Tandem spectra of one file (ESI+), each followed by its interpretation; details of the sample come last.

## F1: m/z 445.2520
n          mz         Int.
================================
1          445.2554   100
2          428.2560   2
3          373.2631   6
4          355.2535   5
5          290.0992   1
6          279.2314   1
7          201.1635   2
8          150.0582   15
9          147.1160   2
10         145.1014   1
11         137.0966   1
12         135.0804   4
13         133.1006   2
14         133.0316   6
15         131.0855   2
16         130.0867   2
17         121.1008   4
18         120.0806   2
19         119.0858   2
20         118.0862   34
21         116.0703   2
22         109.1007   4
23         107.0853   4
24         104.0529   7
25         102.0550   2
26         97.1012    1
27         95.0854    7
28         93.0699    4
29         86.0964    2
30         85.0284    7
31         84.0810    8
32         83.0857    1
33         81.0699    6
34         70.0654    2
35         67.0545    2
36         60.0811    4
Small ions: 131.0855 C10H11+, 121.1008 C9H13+, 120.0806 C8H10N+, 119.0858 C9H11+, 118.0862 C5H12NO2+, 109.1007 C8H13+, 107.0853 C8H11+, 102.0550 C4H8NO2+, 95.0854 C7H11+, 93.0699 C7H9+, 86.0964 C5H12N+, 85.0284 C4H5O2+, 84.0810 C5H10N+, 81.0699 C6H9+, 67.0545 C5H7+, 60.0811 C3H10N+. Commonly read as 85.0284 (the acylcarnitine marker), 84.0810 (lysine or pipecolate immonium), though other structures fit. Ranked ion formulas (unconfirmed): C25H37N2O3S+ 0.36. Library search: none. Elutes at 3.3 min.

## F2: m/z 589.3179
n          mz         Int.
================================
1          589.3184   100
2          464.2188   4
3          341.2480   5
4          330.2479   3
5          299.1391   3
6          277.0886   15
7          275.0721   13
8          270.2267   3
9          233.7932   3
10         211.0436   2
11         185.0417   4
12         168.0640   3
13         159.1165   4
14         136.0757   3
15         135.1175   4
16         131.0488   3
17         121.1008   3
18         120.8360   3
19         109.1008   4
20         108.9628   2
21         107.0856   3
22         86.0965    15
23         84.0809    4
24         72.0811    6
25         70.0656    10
Small ions: 159.1165 C12H15+, 135.1175 C10H15+, 121.1008 C9H13+, 109.1008 C8H13+, 107.0856 C8H11+, 86.0965 C5H12N+, 84.0809 C5H10N+, 72.0811 C4H10N+, 70.0656 C4H8N+. Commonly read as 86.0965 (leucine or isoleucine immonium), 84.0809 (lysine or pipecolate immonium), 70.0656 (proline immonium), though other structures fit. No formula scored well. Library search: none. Elutes at 3.3 min.

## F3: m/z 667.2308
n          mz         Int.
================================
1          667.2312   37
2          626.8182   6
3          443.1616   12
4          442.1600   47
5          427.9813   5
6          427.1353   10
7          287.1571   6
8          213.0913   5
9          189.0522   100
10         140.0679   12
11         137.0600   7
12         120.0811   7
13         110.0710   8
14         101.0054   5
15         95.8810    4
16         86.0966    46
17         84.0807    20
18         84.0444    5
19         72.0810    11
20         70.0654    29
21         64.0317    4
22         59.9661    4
Small ions: 120.0811 C8H10N+, 110.0710 C5H8N3+, 86.0966 C5H12N+, 84.0807 C5H10N+, 72.0810 C4H10N+, 70.0654 C4H8N+. Commonly read as 86.0966 (leucine or isoleucine immonium), 84.0807 (lysine or pipecolate immonium), 70.0654 (proline immonium), though other structures fit. Ranked ion formulas (unconfirmed): C25H39N4O17+ 0.15. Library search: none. Elutes at 3.3 min.

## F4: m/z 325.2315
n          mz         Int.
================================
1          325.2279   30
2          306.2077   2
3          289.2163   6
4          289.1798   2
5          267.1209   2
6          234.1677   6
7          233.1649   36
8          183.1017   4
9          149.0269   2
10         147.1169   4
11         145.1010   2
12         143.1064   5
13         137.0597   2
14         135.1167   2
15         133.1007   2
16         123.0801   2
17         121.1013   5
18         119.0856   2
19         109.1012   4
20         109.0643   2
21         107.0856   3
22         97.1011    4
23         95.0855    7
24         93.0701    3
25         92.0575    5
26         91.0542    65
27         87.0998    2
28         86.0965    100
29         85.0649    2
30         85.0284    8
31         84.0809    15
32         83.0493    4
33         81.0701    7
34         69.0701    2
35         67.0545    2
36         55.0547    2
Small ions: 95.0855 C7H11+, 91.0542 C7H7+, 86.0965 C5H12N+, 85.0284 C4H5O2+, 84.0809 C5H10N+, 81.0701 C6H9+. Commonly read as 91.0542 (benzyl or tropylium), 86.0965 (leucine or isoleucine immonium), 84.0809 (lysine or pipecolate immonium), though other structures fit. No formula scored well. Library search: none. Elutes at 3.4 min.

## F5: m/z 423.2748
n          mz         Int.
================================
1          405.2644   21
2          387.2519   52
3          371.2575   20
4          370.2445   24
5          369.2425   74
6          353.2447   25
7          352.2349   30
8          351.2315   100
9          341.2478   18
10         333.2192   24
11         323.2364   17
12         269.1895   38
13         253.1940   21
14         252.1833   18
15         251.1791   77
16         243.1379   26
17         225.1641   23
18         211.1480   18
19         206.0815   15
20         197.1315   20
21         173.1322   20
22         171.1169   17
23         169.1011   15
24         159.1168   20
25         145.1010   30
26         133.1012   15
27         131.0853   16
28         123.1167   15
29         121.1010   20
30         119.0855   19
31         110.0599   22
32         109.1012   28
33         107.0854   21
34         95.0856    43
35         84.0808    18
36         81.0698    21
Neutral losses: H2O to 405.2644, 3 H2O to 369.2425. Small ions: 173.1322 C13H17+, 171.1169 C13H15+, 169.1011 C13H13+, 159.1168 C12H15+, 145.1010 C11H13+, 133.1012 C10H13+, 131.0853 C10H11+, 123.1167 C9H15+, 121.1010 C9H13+, 119.0855 C9H11+, 109.1012 C8H13+, 107.0854 C8H11+, 95.0856 C7H11+, 84.0808 C5H10N+, 81.0698 C6H9+. Commonly read as 84.0808 (lysine or pipecolate immonium), though other structures fit. Ranked ion formulas (unconfirmed): C25H35N4O2+ 0.36. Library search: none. Elutes at 3.3 min.

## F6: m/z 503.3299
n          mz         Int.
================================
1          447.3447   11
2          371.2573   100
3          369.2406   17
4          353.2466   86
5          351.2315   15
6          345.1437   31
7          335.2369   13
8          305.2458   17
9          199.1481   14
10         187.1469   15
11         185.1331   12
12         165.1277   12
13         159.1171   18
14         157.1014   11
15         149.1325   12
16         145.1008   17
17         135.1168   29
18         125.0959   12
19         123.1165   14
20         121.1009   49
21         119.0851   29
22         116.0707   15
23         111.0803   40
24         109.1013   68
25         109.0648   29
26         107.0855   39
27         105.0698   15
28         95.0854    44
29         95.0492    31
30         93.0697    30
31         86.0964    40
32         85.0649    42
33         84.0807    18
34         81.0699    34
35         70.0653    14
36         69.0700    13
Small ions: 165.1277 C11H17O+, 159.1171 C12H15+, 157.1014 C12H13+, 149.1325 C11H17+, 145.1008 C11H13+, 135.1168 C10H15+, 123.1165 C9H15+, 121.1009 C9H13+, 119.0851 C9H11+, 116.0707 C5H10NO2+, 109.1013 C8H13+, 107.0855 C8H11+, 105.0698 C8H9+, 95.0854 C7H11+, 93.0697 C7H9+, 86.0964 C5H12N+, 84.0807 C5H10N+, 81.0699 C6H9+, 70.0653 C4H8N+, 69.0700 C5H9+. Commonly read as 86.0964 (leucine or isoleucine immonium), 84.0807 (lysine or pipecolate immonium), though other structures fit. Ranked ion formulas (unconfirmed): C29H47N2O3S+ 0.20. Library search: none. Elutes at 3.3 min.

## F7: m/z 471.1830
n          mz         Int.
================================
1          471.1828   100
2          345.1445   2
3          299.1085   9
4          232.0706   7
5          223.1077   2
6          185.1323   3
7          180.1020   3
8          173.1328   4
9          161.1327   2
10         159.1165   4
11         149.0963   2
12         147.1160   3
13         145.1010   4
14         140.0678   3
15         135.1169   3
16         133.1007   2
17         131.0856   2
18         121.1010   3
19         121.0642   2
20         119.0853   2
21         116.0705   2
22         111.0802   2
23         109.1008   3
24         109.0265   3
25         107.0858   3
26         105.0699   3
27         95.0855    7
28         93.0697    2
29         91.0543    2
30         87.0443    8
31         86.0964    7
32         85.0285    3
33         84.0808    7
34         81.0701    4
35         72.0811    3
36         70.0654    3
Small ions: 173.1328 C13H17+, 161.1327 C12H17+, 159.1165 C12H15+, 149.0963 C10H13O+, 147.1160 C11H15+, 145.1010 C11H13+, 135.1169 C10H15+, 133.1007 C10H13+, 131.0856 C10H11+, 121.1010 C9H13+, 119.0853 C9H11+, 116.0705 C5H10NO2+, 109.1008 C8H13+, 107.0858 C8H11+, 105.0699 C8H9+, 95.0855 C7H11+, 93.0697 C7H9+, 91.0543 C7H7+, 87.0443 C4H7O2+, 86.0964 C5H12N+, 85.0285 C4H5O2+, 84.0808 C5H10N+, 81.0701 C6H9+, 72.0811 C4H10N+, 70.0654 C4H8N+. Commonly read as 91.0543 (benzyl or tropylium), 86.0964 (leucine or isoleucine immonium), 84.0808 (lysine or pipecolate immonium), though other structures fit. No formula scored well. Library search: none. Elutes at 3.3 min.

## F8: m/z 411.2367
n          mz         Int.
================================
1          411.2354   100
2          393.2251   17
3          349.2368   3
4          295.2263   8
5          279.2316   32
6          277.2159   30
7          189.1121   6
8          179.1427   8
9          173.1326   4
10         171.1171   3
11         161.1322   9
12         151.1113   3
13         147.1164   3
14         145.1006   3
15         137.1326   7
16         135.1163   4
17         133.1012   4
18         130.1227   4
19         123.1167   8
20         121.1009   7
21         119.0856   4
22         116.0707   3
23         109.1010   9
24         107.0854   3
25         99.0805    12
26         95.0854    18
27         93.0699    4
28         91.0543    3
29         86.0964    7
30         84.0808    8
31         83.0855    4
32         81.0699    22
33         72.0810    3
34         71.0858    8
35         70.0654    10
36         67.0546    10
Neutral losses: H2O to 393.2251. Small ions: 173.1326 C13H17+, 171.1171 C13H15+, 161.1322 C12H17+, 147.1164 C11H15+, 145.1006 C11H13+, 137.1326 C10H17+, 135.1163 C10H15+, 133.1012 C10H13+, 123.1167 C9H15+, 121.1009 C9H13+, 119.0856 C9H11+, 116.0707 C5H10NO2+, 109.1010 C8H13+, 107.0854 C8H11+, 95.0854 C7H11+, 93.0699 C7H9+, 91.0543 C7H7+, 86.0964 C5H12N+, 84.0808 C5H10N+, 83.0855 C6H11+, 81.0699 C6H9+, 72.0810 C4H10N+, 71.0858 C5H11+, 70.0654 C4H8N+, 67.0546 C5H7+. Commonly read as 86.0964 (leucine or isoleucine immonium), 84.0808 (lysine or pipecolate immonium), 70.0654 (proline immonium), though other structures fit. No formula scored well. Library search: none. Elutes at 3.3 min.

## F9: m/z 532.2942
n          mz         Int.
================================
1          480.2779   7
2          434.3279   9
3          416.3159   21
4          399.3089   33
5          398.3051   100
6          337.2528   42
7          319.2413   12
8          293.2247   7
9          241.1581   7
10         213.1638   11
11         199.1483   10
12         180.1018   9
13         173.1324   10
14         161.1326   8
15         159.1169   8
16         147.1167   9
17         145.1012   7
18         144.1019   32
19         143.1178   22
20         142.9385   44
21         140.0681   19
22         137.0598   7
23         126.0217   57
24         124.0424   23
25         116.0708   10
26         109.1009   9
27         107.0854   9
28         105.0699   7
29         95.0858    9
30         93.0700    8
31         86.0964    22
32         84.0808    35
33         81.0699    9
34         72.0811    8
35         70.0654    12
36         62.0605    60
C26H46NO8S+; most likely C26H45NO8S as [M+H]+. No structure assigned. Class: Steroids and steroid derivatives. Confidence 0.93. Elutes at 3.4 min.
Assigned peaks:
62.0605 = C2H8NO+
70.0654 = C4H8N+
72.0811 = C4H10N+
81.0699 = C6H9+
84.0808 = C5H10N+
86.0964 = C5H12N+
93.0700 = C7H9+
95.0858 = C7H11+
105.0699 = C8H9+
107.0854 = C8H11+
109.1009 = C8H13+
116.0708 = C5H10NO2+
124.0424 = C3H10NO2S+
126.0217 = C2H8NO3S+
137.0598 = C8H9O2+
144.1019 = C7H14NO2+
145.1012 = C11H13+
147.1167 = C11H15+
159.1169 = C12H15+
161.1326 = C12H17+
173.1324 = C13H17+
180.1018 = C10H14NO2+
199.1483 = C15H19+
213.1638 = C16H21+
241.1581 = C17H21O+
319.2413 = C24H31+
337.2528 = C24H33O+
434.3279 = C26H44NO4+

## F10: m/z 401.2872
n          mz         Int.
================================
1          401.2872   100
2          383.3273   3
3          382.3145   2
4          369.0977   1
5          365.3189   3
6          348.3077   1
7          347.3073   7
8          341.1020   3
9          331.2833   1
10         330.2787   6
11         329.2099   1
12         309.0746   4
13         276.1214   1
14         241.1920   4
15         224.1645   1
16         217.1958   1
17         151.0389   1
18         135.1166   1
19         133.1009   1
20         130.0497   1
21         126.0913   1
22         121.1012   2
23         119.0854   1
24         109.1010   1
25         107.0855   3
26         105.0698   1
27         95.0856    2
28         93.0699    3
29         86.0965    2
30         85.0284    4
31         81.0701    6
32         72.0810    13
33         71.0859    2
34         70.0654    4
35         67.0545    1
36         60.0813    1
Small ions: 135.1166 C10H15+, 133.1009 C10H13+, 130.0497 C5H8NO3+, 121.1012 C9H13+, 119.0854 C9H11+, 109.1010 C8H13+, 107.0855 C8H11+, 105.0698 C8H9+, 95.0856 C7H11+, 93.0699 C7H9+, 86.0965 C5H12N+, 85.0284 C4H5O2+, 81.0701 C6H9+, 72.0810 C4H10N+, 71.0859 C5H11+, 70.0654 C4H8N+, 67.0545 C5H7+, 60.0813 C3H10N+. Commonly read as 86.0965 (leucine or isoleucine immonium), 85.0284 (the acylcarnitine marker), 70.0654 (proline immonium), though other structures fit. No formula scored well. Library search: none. Elutes at 3.3 min.

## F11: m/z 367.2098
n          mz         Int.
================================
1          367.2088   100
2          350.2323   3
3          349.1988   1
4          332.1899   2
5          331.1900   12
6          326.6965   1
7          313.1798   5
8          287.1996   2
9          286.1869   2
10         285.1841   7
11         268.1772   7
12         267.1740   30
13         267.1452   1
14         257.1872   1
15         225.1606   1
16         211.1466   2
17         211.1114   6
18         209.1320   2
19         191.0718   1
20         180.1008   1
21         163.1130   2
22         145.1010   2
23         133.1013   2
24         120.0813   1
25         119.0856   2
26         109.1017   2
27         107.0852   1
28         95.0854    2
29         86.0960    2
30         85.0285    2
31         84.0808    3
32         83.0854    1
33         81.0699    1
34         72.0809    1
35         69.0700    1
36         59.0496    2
Best ion formula, uncertain: C20H31O6+. Another ion of the same compound would help confirm this. Confidence 0.70. Elutes at 3.3 min.
Assigned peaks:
59.0496 = C3H7O+
69.0700 = C5H9+
81.0699 = C6H9+
83.0854 = C6H11+
85.0285 = C4H5O2+
95.0854 = C7H11+
107.0852 = C8H11+
109.1017 = C8H13+
119.0856 = C9H11+
133.1013 = C10H13+
145.1010 = C11H13+
267.1740 = C19H23O+
285.1841 = C19H25O2+
287.1996 = C19H27O2+
313.1798 = C20H25O3+
331.1900 = C20H27O4+
349.1988 = C20H29O5+
367.2088 = C20H31O6+ precursor

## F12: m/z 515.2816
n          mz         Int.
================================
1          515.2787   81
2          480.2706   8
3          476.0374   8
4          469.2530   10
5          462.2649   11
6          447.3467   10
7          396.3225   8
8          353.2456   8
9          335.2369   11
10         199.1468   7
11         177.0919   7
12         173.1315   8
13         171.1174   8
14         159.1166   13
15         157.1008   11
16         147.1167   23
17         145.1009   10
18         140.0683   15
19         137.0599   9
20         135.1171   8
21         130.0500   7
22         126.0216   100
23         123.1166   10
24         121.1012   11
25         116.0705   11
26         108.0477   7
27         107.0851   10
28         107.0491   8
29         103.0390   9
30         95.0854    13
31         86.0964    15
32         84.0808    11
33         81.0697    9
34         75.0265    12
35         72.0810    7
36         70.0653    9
Small ions: 171.1174 C13H15+, 159.1166 C12H15+, 157.1008 C12H13+, 147.1167 C11H15+, 145.1009 C11H13+, 135.1171 C10H15+, 130.0500 C5H8NO3+, 123.1166 C9H15+, 121.1012 C9H13+, 116.0705 C5H10NO2+, 107.0851 C8H11+, 103.0390 C4H7O3+, 95.0854 C7H11+, 86.0964 C5H12N+, 84.0808 C5H10N+, 81.0697 C6H9+, 72.0810 C4H10N+, 70.0653 C4H8N+. No formula scored well. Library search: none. Elutes at 3.3 min.

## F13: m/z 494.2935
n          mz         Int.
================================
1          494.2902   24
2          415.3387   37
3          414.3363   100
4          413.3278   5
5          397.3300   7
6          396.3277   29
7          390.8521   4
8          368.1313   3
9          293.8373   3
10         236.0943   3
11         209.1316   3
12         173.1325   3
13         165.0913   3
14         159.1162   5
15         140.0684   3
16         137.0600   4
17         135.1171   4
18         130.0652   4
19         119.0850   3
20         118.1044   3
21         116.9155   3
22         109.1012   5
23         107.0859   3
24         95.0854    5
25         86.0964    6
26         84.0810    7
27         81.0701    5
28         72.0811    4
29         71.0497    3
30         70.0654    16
C27H44NO5S+; most likely C27H43NO5S as [M+H]+. No structure assigned. Confidence 0.77. Elutes at 3.3 min.
Assigned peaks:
70.0654 = C4H8N+
81.0701 = C6H9+
84.0810 = C5H10N+
86.0964 = C5H12N+
95.0854 = C7H11+
109.1012 = C8H13+
135.1171 = C10H15+
159.1162 = C12H15+
396.3277 = C27H42NO+
414.3363 = C27H44NO2+
494.2902 = C27H44NO5S+ precursor

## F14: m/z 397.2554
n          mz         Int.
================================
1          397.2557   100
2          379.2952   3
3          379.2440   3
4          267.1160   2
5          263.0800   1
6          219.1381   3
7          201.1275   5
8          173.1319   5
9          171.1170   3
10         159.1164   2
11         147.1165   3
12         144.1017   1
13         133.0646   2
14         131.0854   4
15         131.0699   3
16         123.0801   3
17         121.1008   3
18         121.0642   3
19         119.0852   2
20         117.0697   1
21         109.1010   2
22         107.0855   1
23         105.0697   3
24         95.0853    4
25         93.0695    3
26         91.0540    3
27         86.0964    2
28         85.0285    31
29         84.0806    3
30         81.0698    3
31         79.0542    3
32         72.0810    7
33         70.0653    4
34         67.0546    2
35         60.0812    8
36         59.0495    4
Neutral losses: H2O to 379.2440. Small ions: 173.1319 C13H17+, 171.1170 C13H15+, 159.1164 C12H15+, 147.1165 C11H15+, 131.0854 C10H11+, 121.1008 C9H13+, 119.0852 C9H11+, 105.0697 C8H9+, 95.0853 C7H11+, 93.0695 C7H9+, 91.0540 C7H7+, 86.0964 C5H12N+, 85.0285 C4H5O2+, 84.0806 C5H10N+, 81.0698 C6H9+, 79.0542 C6H7+, 72.0810 C4H10N+, 70.0653 C4H8N+, 67.0546 C5H7+, 60.0812 C3H10N+, 59.0495 C3H7O+. Commonly read as 85.0285 (the acylcarnitine marker), though other structures fit. No formula scored well. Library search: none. Elutes at 3.3 min.

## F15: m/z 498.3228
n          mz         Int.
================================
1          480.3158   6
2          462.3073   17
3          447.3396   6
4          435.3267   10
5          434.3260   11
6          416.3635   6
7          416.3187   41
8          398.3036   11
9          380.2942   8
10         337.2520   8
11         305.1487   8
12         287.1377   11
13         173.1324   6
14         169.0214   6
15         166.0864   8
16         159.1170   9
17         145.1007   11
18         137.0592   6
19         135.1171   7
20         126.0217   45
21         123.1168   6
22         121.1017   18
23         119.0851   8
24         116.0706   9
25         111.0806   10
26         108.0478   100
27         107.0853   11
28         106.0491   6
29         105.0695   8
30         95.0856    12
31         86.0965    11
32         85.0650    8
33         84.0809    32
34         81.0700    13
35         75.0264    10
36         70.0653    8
Best ion formula, uncertain: C27H48NO5S+. Class: Steroids and steroid derivatives. A better scan would help confirm this. Confidence 0.72. Elutes at 3.4 min.
Assigned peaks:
70.0653 = C4H8N+
75.0264 = C3H7S+
81.0700 = C6H9+
84.0809 = C5H10N+
85.0650 = C5H9O+
86.0965 = C5H12N+
95.0856 = C7H11+
105.0695 = C8H9+
106.0491 = C3H8NO3+
107.0853 = C8H11+
108.0478 = C3H10NOS+
111.0806 = C7H11O+
116.0706 = C5H10NO2+
119.0851 = C9H11+
121.1017 = C9H13+
123.1168 = C9H15+
126.0217 = C2H8NO3S+
135.1171 = C10H15+
137.0592 = C8H9O2+
145.1007 = C11H13+
159.1170 = C12H15+
166.0864 = C9H12NO2+
173.1324 = C13H17+
337.2520 = C24H33O+
380.2942 = C26H38NO+
398.3036 = C26H40NO2+
416.3187 = C23H46NO3S+
434.3260 = C26H44NO4+
480.3158 = C27H46NO4S+
Ranked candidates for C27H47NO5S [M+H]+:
CC(CCC(=O)NCCS(C)=O)C1CCC2C3C(O)CC4CC(O)CCC4(C)C3CC(O)C12C 11%
CC(CCC(=O)NCCS(C)=O)C1CCC2C3C(O)C(O)C4CC(O)CCC4(C)C3CCC12C (in silico) 7%
not listed 82%

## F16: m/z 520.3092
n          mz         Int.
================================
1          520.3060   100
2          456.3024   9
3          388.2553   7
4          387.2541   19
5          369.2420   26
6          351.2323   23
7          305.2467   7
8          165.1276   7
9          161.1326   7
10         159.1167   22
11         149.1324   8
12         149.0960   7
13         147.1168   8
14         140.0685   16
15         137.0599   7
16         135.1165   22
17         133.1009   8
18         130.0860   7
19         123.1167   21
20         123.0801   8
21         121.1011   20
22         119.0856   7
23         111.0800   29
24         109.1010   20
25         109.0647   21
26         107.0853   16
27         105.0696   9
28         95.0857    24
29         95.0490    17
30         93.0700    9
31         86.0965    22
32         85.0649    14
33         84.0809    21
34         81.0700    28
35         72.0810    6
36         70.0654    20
Small ions: 165.1276 C11H17O+, 161.1326 C12H17+, 159.1167 C12H15+, 149.1324 C11H17+, 147.1168 C11H15+, 135.1165 C10H15+, 133.1009 C10H13+, 123.1167 C9H15+, 121.1011 C9H13+, 119.0856 C9H11+, 109.1010 C8H13+, 107.0853 C8H11+, 105.0696 C8H9+, 95.0857 C7H11+, 93.0700 C7H9+, 86.0965 C5H12N+, 85.0649 C5H9O+, 84.0809 C5H10N+, 81.0700 C6H9+, 72.0810 C4H10N+, 70.0654 C4H8N+. Commonly read as 86.0965 (leucine or isoleucine immonium), 84.0809 (lysine or pipecolate immonium), 70.0654 (proline immonium), though other structures fit. Ranked ion formulas (unconfirmed): C29H46NO5S+ 0.49; C25H46NO10+ 0.22. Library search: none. Elutes at 3.3 min.

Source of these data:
Organism: Mus musculus
Acquired on: Q Exactive
Study design: Male C57BL/6N mice were exposed to five days of sleep disruption followed by recovery sleep, and fecal metabolomes were compared with control mice at baseline and at days 2 and 4 of recovery. The study asks whether sleep disruption changes the fecal metabolome and microbiome.
This injection: method: C18 UHPLC, Q Exactive, positive mode; material: feces; strain: C57BL/6N
Dataset: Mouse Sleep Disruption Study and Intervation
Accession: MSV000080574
